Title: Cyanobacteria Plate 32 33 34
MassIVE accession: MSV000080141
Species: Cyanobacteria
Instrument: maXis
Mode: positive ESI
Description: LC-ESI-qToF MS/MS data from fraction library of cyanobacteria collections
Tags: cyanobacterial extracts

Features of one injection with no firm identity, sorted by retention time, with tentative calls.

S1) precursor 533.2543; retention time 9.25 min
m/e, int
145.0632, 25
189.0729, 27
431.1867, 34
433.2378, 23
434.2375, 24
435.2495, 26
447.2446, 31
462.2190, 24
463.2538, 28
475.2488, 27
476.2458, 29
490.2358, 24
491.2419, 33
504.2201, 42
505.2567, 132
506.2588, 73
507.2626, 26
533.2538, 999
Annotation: Mass differences fit CO to 505.2567, C2H2O to 491.2419.

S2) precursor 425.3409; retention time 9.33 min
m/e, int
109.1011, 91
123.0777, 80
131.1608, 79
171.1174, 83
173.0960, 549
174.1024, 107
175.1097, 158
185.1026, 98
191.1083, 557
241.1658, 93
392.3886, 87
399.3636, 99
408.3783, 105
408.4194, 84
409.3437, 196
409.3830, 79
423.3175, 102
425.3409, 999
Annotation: The ion is C29H45O2+.

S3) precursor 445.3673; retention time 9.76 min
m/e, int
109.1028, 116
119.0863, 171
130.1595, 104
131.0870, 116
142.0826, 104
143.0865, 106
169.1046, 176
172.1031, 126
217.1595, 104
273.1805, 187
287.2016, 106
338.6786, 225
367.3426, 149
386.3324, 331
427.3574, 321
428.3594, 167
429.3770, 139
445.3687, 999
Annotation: Ion formula probably C29H49O3+.
